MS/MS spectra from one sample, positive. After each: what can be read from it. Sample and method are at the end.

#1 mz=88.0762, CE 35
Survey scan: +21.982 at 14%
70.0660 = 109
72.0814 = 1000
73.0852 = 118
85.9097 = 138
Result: Ion formula C4H10NO+; adduct and structure open. Observed at 3.1 min.

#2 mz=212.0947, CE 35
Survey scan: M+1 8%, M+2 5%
58.0662 = 6 C3H8N+
72.0815 = 22 C4H10N+
90.0919 = 67 C4H12NO+
123.0112 = 55 C3H7O3S+ loss of C4H11NO
168.0690 = 36 C5H14NO3S+ loss of C2H4O
212.0950 = 1000 C7H18NO4S+ precursor
Result: Ion formula C7H18NO4S+; adduct and structure open. Class: Organic sulfonic acids and derivatives. Confidence 1.00. Observed at 3.1 min.
Chance of each structure for C7H17NO4S [M+H]+: C[N+](C)(CCO)CCCS(=O)(=O)[O-]: 30%; something else: 70%

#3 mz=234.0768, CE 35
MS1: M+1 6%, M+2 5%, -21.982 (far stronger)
85.0289 = 110 C4H5O2+
111.0443 = 22
112.0734 = 166 C4H11NNaO+
144.9930 = 1000 C3H6NaO3S+ loss of C4H11NO
155.0709 = 24
163.0039 = 34
173.0809 = 47
198.2223 = 59
207.1525 = 21
217.1074 = 61
234.0760 = 344 C7H17NNaO4S+ precursor
Result: Tentatively C[N+](C)(CCO)CCCS(=O)(=O)[O-] (C7H17NO4S, [M+Na]+). Class: Organic sulfonic acids and derivatives. Confidence 0.56. Observed at 3.8 min.
Chance of each structure for C7H17NO4S [M+Na]+: C[N+](C)(CCO)CCCS(=O)(=O)[O-]: 56%; something else: 44%

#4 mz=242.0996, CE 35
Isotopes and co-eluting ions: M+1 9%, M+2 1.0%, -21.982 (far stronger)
76.9083 = 11
112.0371 = 101 C3H7NNaO2+
118.0648 = 10 C8H8N+
126.0665 = 111
153.0520 = 93 C6H10NaO3+ loss of C3H7NO2
160.9120 = 10
171.0628 = 25 C6H12NaO4+ loss of C3H5NO
172.1168 = 15
194.0789 = 14 C8H13NNaO3+ loss of CH4O2
223.9446 = 11
224.0891 = 153 C9H15NNaO4+ loss of H2O
242.0999 = 1000 C9H17NNaO5+ precursor
Result: Tentatively pantothenic acid, CC(C)(CO)C(O)C(=O)NCCC(=O)O (C9H17NO5, [M+Na]+). Confidence 0.60. Observed at 3.6 min.
Chance of each structure for C9H17NO5 [M+Na]+: pantothenic acid, CC(C)(CO)C(O)C(=O)NCCC(=O)O: 60%; CC(C)(CO)C(O)C(=O)OCCC(N)=O: 7%; 3-[(2,4-dihydroxy-4-methylpentanoyl)amino]propanoic acid, CC(C)(O)CC(O)C(=O)NCCC(=O)O: 5%; 2-[(2,4-dihydroxy-3,3-dimethylbutanoyl)amino]propanoic acid, CC(NC(=O)C(O)C(C)(C)CO)C(=O)O: 3%; something else: 25%

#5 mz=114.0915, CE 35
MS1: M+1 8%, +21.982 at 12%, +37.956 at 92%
56.0093 = 175
70.0661 = 1000 C4H8N+ loss of C2H4O
88.0765 = 521 C4H10NO+ loss of C2H2
98.0609 = 298 C5H8NO+ loss of CH4
107.9734 = 229
Result: Tentative composition C6H12NO+. Confidence 0.81. Observed at 3.5 min.
Chance of each structure for C6H11NO [M+H]+: 2,4,5-trimethyl-2,5-dihydro-1,3-oxazole, CC1=NC(C)OC1C: 26%; something else: 74%

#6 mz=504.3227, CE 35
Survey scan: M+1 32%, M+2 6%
57.0707 = 35
263.0464 = 87 C13H12O4P+
319.1092 = 437 C17H20O4P+
375.1714 = 1000 C21H28O4P+
431.2340 = 50 C25H36O4P+ loss of C4H11N
Result: Tentatively CC(C)(C)c1cc2c(c(C(C)(C)C)c1)OP(=O)(O)Oc1c(cc(C(C)(C)C)cc1C(C)(C)C)C2 (C29H43O4P, [M+NH4]+). Confidence 0.61. Observed at 2.9 min.
Chance of each structure for C29H43O4P [M+NH4]+: CC(C)(C)c1cc2c(c(C(C)(C)C)c1)OP(=O)(O)Oc1c(cc(C(C)(C)C)cc1C(C)(C)C)C2: 61%; something else: 39%

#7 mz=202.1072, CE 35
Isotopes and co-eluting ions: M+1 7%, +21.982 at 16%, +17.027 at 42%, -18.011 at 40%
52.9956 = 233
60.9795 = 248
84.0451 = 413 C4H6NO+
86.0061 = 286
90.0556 = 1000 C3H8NO2+
126.0561 = 289 C6H8NO2+ loss of C3H8O2
132.0117 = 434
141.0907 = 312 C8H13O2+ loss of CH3NO2
151.0761 = 367
158.1172 = 274 C8H16NO2+ loss of CO2
173.9781 = 262
Result: Tentative composition C9H16NO4+. Confidence 0.82. Observed at 3.5 min.
Chance of each structure for C9H17NO5 [M+H-H2O]+: pantothenic acid, CC(C)(CO)C(O)C(=O)NCCC(=O)O: 29%; something else: 71%

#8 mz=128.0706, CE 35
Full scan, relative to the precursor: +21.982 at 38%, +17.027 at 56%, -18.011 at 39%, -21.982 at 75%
72.0073 = 247 C2H2NO2+ loss of C4H8
84.0449 = 1000 C4H6NO+ loss of C2H4O
85.0651 = 276 C5H9O+ loss of HNCO
88.0763 = 238
112.0761 = 279
Result: C6H10NO2+; most likely C6H9NO2 as [M+H]+. No structure assigned. Confidence 0.89. Observed at 3.4 min.

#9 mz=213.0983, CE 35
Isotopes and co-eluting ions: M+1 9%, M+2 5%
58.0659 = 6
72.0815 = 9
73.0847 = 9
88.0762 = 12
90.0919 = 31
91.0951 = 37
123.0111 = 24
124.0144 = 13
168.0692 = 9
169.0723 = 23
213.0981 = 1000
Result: Ion formula C7H18NO4S+; adduct and structure open. Class: Organic sulfonic acids and derivatives. The selected precursor is its M+1 isotope peak. Confidence 0.98. Observed at 3.4 min.

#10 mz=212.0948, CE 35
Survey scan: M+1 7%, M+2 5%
58.0661 = 6 C3H8N+
72.0815 = 20 C4H10N+
90.0919 = 67 C4H12NO+
123.0112 = 56 C3H7O3S+ loss of C4H11NO
168.0688 = 33 C5H14NO3S+ loss of C2H4O
212.0950 = 1000 C7H18NO4S+ precursor
Result: Ion formula C7H18NO4S+; adduct and structure open. Class: Organic sulfonic acids and derivatives. Confidence 1.00. Observed at 3.8 min.
Chance of each structure for C7H17NO4S [M+H]+: C[N+](C)(CCO)CCCS(=O)(=O)[O-]: 30%; something else: 70%

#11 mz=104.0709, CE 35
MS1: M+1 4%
57.0342 = 192 C3H5O+ loss of CH5NO
58.0657 = 29
75.0447 = 39
75.9123 = 25
78.0639 = 21
84.0697 = 25
86.0606 = 1000 C4H8NO+ loss of H2O
104.0709 = 922 C4H10NO2+ precursor
Result: [M+H]+ of C4H9NO2; a weak lead is 3-aminoisobutanoic acid, CC(CN)C(=O)O or something close to it. Confidence 0.70. Observed at 3.4 min.
Chance of each structure for C4H9NO2 [M+H]+: 3-aminoisobutanoic acid, CC(CN)C(=O)O: 40%; something else: 60%

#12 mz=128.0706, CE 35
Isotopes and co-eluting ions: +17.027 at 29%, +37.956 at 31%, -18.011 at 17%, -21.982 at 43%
67.0550 = 783 C5H7+ loss of CH3NO2
84.0453 = 1000 C4H6NO+ loss of C2H4O
85.0654 = 872 C5H9O+ loss of HNCO
86.0607 = 481 C4H8NO+ loss of C2H2O
Result: C6H10NO2+; most likely C6H9NO2 as [M+H]+. No structure assigned. Confidence 0.84. Observed at 3.8 min.
Chance of each structure for C6H9NO2 [M+H]+: 2-isocyanatooxane, O=C=NC1CCCCO1: 30%; something else: 70%

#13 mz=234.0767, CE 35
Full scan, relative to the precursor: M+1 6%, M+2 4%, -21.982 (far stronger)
60.0815 = 27
85.0289 = 469 C4H5O2+
112.0735 = 176 C4H11NNaO+
144.9930 = 1000 C3H6NaO3S+ loss of C4H11NO
155.0712 = 25
163.0039 = 41 C3H8NaO4S+ loss of C4H9N
173.0814 = 56
175.0875 = 93
217.1073 = 54
234.0764 = 356 C7H17NNaO4S+ precursor
Result: Tentatively C[N+](C)(CCO)CCCS(=O)(=O)[O-] (C7H17NO4S, [M+Na]+). Class: Organic sulfonic acids and derivatives. Confidence 0.57. Observed at 3.3 min.
Chance of each structure for C7H17NO4S [M+Na]+: C[N+](C)(CCO)CCCS(=O)(=O)[O-]: 57%; something else: 43%

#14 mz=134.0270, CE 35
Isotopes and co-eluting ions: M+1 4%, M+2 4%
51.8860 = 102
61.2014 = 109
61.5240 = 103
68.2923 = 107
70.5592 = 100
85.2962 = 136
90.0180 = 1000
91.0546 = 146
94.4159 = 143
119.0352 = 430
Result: Tentative composition C4H8NO2S+. This scan alone may not settle the call. Some main peaks are unassigned, so the spectrum may be mixed. Observed at 3.7 min.

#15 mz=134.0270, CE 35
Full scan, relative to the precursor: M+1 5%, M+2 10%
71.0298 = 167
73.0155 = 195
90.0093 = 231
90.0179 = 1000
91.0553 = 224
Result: Tentative composition C4H8NO2S+. This scan alone may not settle the call. Some main peaks are unassigned, so the spectrum may be mixed. Observed at 3.3 min.

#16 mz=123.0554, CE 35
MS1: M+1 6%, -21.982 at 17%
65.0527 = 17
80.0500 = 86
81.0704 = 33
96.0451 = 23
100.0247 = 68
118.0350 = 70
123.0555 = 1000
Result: Tentative composition C6H7N2O+. This scan alone may not settle the call. Observed at 3.6 min.

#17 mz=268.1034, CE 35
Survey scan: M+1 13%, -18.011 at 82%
136.0618 = 1000 C5H6N5+ protonated adenine
268.1047 = 28 C10H14N5O4+ precursor
Result: [M+H]+ of C10H13N5O4, probably Adenosine, Nc1ncnc2c1ncn2C1OC(CO)C(O)C1O. Class: Purine nucleosides. Confidence 0.74. Observed at 3.1 min.
Chance of each structure for C10H13N5O4 [M+H]+: Adenosine, Nc1ncnc2c1ncn2C1OC(CO)C(O)C1O: 74%; something else: 26%

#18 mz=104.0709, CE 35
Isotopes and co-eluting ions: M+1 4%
56.0781 = 20
57.0343 = 155 C3H5O+ loss of CH5NO
57.0383 = 21
58.0659 = 65 C3H8N+ loss of CH2O2
75.0447 = 45 C3H7O2+ loss of CH3N
86.0606 = 1000 C4H8NO+ loss of H2O
104.0710 = 853 C4H10NO2+ precursor
Result: [M+H]+ of C4H9NO2; a weak lead is 3-aminoisobutanoic acid, CC(CN)C(=O)O or something close to it. Confidence 0.70. Observed at 3.8 min.
Chance of each structure for C4H9NO2 [M+H]+: 3-aminoisobutanoic acid, CC(CN)C(=O)O: 40%; something else: 60%

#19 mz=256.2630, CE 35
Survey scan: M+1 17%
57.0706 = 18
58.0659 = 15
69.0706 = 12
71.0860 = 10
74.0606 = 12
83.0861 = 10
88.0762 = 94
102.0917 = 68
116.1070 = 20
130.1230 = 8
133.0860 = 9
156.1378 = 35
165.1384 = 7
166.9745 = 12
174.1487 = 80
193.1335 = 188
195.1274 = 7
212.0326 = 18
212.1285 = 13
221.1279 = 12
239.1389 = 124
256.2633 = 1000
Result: [M+H]+ of C16H33NO; probably Palmitamide, CCCCCCCCCCCCCCCC(N)=O or a near isomer. Observed at 2.9 min.

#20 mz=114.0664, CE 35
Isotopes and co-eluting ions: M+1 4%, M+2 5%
86.0718 = 96 C3H8N3+ loss of CO
92.0530 = 5
96.0809 = 7
104.0821 = 27
114.0665 = 1000 C4H8N3O+ precursor
Result: C4H8N3O+; most likely C4H7N3O as [M+H]+. No structure assigned. Confidence 0.77. Observed at 3.7 min.
Chance of each structure for C4H7N3O [M+H]+: Creatinine, Cn1cc(O)nc1N: 11%; something else: 89%

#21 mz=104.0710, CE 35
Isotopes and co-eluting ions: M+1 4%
57.0343 = 200 C3H5O+ loss of CH5NO
58.0659 = 47 C3H8N+ loss of CH2O2
75.0448 = 50 C3H7O2+ loss of CH3N
86.0606 = 1000 C4H8NO+ loss of H2O
104.0710 = 880 C4H10NO2+ precursor
Result: [M+H]+ of C4H9NO2; a weak lead is 3-aminoisobutanoic acid, CC(CN)C(=O)O or something close to it. Confidence 0.70. Observed at 3.0 min.
Chance of each structure for C4H9NO2 [M+H]+: 3-aminoisobutanoic acid, CC(CN)C(=O)O: 40%; something else: 60%

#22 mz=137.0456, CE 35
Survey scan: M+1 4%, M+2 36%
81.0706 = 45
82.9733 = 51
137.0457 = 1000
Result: Ion formula C5H5N4O+; adduct and structure open. This scan alone may not settle the call. Observed at 3.3 min.

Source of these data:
Organism: Mus musculus
Instrument: Thermo Q Exactive Orbitrap
Health: diabetic pregnancy (hyperglycemic)
Material: fetal brain
Genotype: Akita diabetic dam
Time: embryonic day 18
Treatment: 13C-glucose infusion of dam for 3 hours
Study: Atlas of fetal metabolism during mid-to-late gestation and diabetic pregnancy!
